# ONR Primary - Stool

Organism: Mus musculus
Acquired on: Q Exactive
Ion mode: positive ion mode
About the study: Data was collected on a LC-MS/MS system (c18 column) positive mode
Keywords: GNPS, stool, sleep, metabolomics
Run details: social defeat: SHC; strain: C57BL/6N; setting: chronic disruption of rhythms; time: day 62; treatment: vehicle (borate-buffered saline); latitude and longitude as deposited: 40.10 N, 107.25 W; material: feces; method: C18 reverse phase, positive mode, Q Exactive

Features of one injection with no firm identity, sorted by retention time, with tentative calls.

{"title": 1, "precursor": 262.1756, "precursor_charge": "1+", "retention_time_s": 15, "mass": [262.1758,203.0542,199.1078,194.9196,180.0653,161.1285,147.1122,145.0732,143.1180,142.0868,138.9115,130.0862,129.1020,128.0704,98.0963,85.0287,84.0808,81.0337,80.9480,74.0606,70.0656,62.9820], "rel": [53,10,12,8,6,48,9,7,20,8,5,34,8,10,40,6,100,11,5,8,10,9], "annotation": ["C11H24N3O4+ precursor","","C9H15N2O3+","","","C7H17N2O2+","C6H15N2O2+","","C7H15N2O+","C7H12NO2+","","C6H12NO2+","C6H13N2O+","C6H10NO2+","C6H12N+","C4H5O2+","C5H10N+","C5H5O+","","C3H8NO+","C4H8N+",""]}
Result: Ion formula probably C11H24N3O4+.

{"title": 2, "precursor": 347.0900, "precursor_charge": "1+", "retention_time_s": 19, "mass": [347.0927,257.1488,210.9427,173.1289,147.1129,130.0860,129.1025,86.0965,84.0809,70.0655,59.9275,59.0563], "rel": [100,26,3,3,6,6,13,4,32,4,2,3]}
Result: Fragments with one fitting formula: 173.1289 C8H17N2O2+, 147.1129 C6H15N2O2+, 129.1025 C6H13N2O+, 86.0965 C5H12N+, 84.0809 C5H10N+, 70.0655 C4H8N+. Commonly read as 84.0809 (lysine or pipecolate immonium), though other structures fit.

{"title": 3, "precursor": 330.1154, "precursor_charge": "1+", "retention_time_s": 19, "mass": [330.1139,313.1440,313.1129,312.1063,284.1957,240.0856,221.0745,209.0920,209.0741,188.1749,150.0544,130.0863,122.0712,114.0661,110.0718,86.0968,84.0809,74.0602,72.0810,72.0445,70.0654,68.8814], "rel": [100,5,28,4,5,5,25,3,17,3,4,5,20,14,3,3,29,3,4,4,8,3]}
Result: Losses from the precursor: H2O to 312.1063. Fragments with one fitting formula: 130.0863 C6H12NO2+, 122.0712 C6H8N3+, 114.0661 C4H8N3O+, 86.0968 C5H12N+, 84.0809 C5H10N+, 74.0602 C3H8NO+, 72.0810 C4H10N+, 72.0445 C3H6NO+, 70.0654 C4H8N+. Commonly read as 84.0809 (lysine or pipecolate immonium), 70.0654 (proline immonium), though other structures fit.
